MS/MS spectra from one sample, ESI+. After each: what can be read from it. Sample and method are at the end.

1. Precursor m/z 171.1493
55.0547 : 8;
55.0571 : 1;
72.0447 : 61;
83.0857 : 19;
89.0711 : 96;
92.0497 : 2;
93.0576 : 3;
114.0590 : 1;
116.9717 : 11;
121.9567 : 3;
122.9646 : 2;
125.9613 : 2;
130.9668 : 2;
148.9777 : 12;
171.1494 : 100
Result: [M+H]+ of C9H18N2O; best candidate, uncertain: 3-Cyclohexyl-1,1-dimethylurea, CN(C)C(=O)NC1CCCCC1. Elutes at 6.6 min.
Candidates for C9H18N2O [M+H]+, with the chance of each: 3-Cyclohexyl-1,1-dimethylurea, CN(C)C(=O)NC1CCCCC1, p=58%; other, p=42%
Peaks: 55.0547 C4H7+; 72.0447 C3H6NO+ loss of C6H13N; 83.0857 C6H11+ loss of C3H8N2O; 89.0711 C3H9N2O+ loss of C6H10; 171.1494 precursor

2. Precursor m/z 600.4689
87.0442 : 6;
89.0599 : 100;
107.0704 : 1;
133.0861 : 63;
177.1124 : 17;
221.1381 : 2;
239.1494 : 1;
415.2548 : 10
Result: Likely Polidocanol, CCCCCCCCCCCCOCCOCCOCCOCCOCCOCCOCCOCCOCCO or a close isomer (C30H62O10, [M+NH4]+). Class: Organooxygen compounds. Elutes at 6.8 min.
Candidates for C30H62O10 [M+NH4]+, with the chance of each: Polidocanol, CCCCCCCCCCCCOCCOCCOCCOCCOCCOCCOCCOCCOCCO, p=86%; other, p=14%
Peaks: 87.0442 C4H7O2+; 89.0599 C4H9O2+; 133.0861 C6H13O3+; 177.1124 C8H17O4+; 415.2548 C18H39O10+

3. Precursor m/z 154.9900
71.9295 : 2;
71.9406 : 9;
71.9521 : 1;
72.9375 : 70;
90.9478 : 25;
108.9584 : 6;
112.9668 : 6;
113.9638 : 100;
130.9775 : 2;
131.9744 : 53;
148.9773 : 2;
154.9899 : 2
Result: Likely inorganic or metal-containing ion. Elutes at 6.8 min.

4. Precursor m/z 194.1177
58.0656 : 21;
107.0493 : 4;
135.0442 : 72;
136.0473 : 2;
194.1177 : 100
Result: [M]+ of C11H16NO2; best candidate, uncertain: (4-carboxyphenyl)methyl-trimethylazanium, C[N+](C)(C)Cc1ccc(C(=O)O)cc1. Elutes at 6.6 min.
Candidates for C11H16NO2 [M]+, with the chance of each: (4-carboxyphenyl)methyl-trimethylazanium, C[N+](C)(C)Cc1ccc(C(=O)O)cc1, p=58%; (3-carboxyphenyl)methyl-trimethylazanium, C[N+](C)(C)Cc1cccc(C(=O)O)c1, p=6%; other, p=36%
Peaks: 58.0656 C3H8N+; 107.0493 C7H7O+ loss of C4H9NO; 135.0442 C8H7O2+ loss of C3H9N; 194.1177 precursor

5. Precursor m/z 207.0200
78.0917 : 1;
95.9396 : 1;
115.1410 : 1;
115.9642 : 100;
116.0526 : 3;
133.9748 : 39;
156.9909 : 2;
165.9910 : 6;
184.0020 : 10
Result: Likely inorganic or metal-containing ion. A better scan would help confirm this. Elutes at 6.7 min.

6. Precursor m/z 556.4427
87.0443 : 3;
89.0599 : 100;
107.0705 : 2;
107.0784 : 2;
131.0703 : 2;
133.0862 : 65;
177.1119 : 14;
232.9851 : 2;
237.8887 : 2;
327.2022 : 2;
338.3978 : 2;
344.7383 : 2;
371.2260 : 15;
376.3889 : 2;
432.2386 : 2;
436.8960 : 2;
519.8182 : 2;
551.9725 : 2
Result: Likely Octaethylene glycol monododecyl ether, CCCCCCCCCCCCOCCOCCOCCOCCOCCOCCOCCOCCO or a close isomer (C28H58O9, [M+NH4]+). Class: Organooxygen compounds. Elutes at 6.8 min.
Candidates for C28H58O9 [M+NH4]+, with the chance of each: Octaethylene glycol monododecyl ether, CCCCCCCCCCCCOCCOCCOCCOCCOCCOCCOCCOCCO, p=74%; other, p=26%
Peaks: 89.0599 C4H9O2+; 133.0862 C6H13O3+; 177.1119 C8H17O4+

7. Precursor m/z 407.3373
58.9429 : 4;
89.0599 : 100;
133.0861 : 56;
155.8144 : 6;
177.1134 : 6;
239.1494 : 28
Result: Likely Laureth-5, CCCCCCCCCCCCOCCOCCOCCOCCOCCO or a close isomer (C22H46O6, [M+H]+). Class: Organooxygen compounds. Elutes at 6.8 min.
Candidates for C22H46O6 [M+H]+, with the chance of each: Laureth-5, CCCCCCCCCCCCOCCOCCOCCOCCOCCO, p=72%; CCCCCCCCC(C)CCOCCOCCOCCOCCOCCO, p=4%; CCCCCCC(C)CCCCOCCOCCOCCOCCOCCO, p=3%; other, p=21%
Peaks: 239.1494 C10H23O6+

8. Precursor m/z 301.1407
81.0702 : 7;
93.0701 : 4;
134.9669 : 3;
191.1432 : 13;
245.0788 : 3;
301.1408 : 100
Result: Tentative composition C16H22NaO4+. A better scan would help confirm this. Elutes at 6.6 min.
Peaks: 81.0702 C6H9+; 93.0701 C7H9+; 191.1432 C13H19O+; 245.0788 C12H14NaO4+ loss of C4H8; 301.1408 precursor

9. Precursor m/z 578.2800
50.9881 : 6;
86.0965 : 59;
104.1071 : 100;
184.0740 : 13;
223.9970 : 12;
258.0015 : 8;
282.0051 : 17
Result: Small ions: 104.1071 C5H14NO+, 86.0965 C5H12N+. Elutes at 6.4 min.

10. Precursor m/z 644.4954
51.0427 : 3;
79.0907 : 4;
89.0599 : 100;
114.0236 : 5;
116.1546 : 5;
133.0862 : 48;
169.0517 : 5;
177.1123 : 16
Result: Likely formula C32H66O11 ([M+NH4]+, ion C32H70NO11+). Class: Organooxygen compounds. Elutes at 6.7 min.
Candidates for C32H66O11 [M+NH4]+, with the chance of each: CCCCCCCCCCCCOCCOCCOCCOCCOCCOCCOCCOCCOCCOCCO, p=37%; CC(C)CC(C)CC(CC(C)C)OCCOCCOCCOCCOCCOCCOCCOCCOCCOCCO, p=6%; CCCCCCCCCCC(C)OCCOCCOCCOCCOCCOCCOCCOCCOCCOCCO (in silico), p=4%; other, p=53%
Peaks: 89.0599 C4H9O2+; 133.0862 C6H13O3+; 177.1123 C8H17O4+

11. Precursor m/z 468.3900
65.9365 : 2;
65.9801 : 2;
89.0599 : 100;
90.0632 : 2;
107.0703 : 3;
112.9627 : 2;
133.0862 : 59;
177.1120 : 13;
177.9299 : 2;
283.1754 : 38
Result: Likely formula C24H50O7 ([M+NH4]+, ion C24H54NO7+). Class: Organooxygen compounds. Elutes at 6.8 min.
Candidates for C24H50O7 [M+NH4]+, with the chance of each: Hexaethylene glycol monododecyl ether, CCCCCCCCCCCCOCCOCCOCCOCCOCCOCCO, p=15%; CCCCCCCCCCC(C)OCCOCCOCCOCCOCCOCCO (in silico), p=5%; CCCCCCCC(CCCC)OCCOCCOCCOCCOCCOCCO, p=4%; other, p=76%
Peaks: 283.1754 C12H27O7+

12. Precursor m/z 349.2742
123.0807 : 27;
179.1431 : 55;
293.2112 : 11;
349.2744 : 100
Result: The ion is C22H37O3+. A better scan would help confirm this. Elutes at 6.9 min.
Candidates for C22H36O3 [M+H]+, with the chance of each: 12,15-Epoxy-13,14-dimethyleicosa-10,12,14-trienoic acid, CCCCCc1oc(C=CCCCCCCCCC(=O)O)c(C)c1C, p=37%; other, p=63%
Peaks: 123.0807 C8H11O+; 179.1431 C12H19O+; 293.2112 C18H29O3+ loss of C4H8; 349.2744 precursor

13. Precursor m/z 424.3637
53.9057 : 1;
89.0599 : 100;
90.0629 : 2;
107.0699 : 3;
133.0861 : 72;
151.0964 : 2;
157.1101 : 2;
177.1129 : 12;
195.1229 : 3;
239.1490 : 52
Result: Likely Laureth-5, CCCCCCCCCCCCOCCOCCOCCOCCOCCO or a close isomer (C22H46O6, [M+NH4]+). Class: Organooxygen compounds. Elutes at 6.8 min.
Candidates for C22H46O6 [M+NH4]+, with the chance of each: Laureth-5, CCCCCCCCCCCCOCCOCCOCCOCCOCCO, p=49%; CCCCCCCCCCC(C)OCCOCCOCCOCCOCCO, p=17%; CCCCCCCCCC(CC)OCCOCCOCCOCCOCCO, p=9%; CCCCCCCC(CCCC)OCCOCCOCCOCCOCCO, p=4%; other, p=21%
Peaks: 239.1490 C10H23O6+

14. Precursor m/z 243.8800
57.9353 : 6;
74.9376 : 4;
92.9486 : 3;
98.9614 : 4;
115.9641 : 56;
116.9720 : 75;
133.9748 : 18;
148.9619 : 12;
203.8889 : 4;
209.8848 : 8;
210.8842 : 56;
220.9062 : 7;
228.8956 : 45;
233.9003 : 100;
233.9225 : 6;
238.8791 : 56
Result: Likely inorganic or metal-containing ion. Elutes at 6.9 min.

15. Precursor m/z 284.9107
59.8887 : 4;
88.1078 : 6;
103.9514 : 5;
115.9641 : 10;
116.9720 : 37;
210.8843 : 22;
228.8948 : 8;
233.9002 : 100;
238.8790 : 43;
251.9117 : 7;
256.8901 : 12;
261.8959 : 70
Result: Likely inorganic or metal-containing ion. Elutes at 6.8 min.

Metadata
Sample origin: Mus musculus
Mass spectrometer: Q Exactive
Extract: methanol-water (1:1)
Material: liver
Method: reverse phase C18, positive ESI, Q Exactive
Data set: ABX 3D Mouse Plates 1-16
Accession: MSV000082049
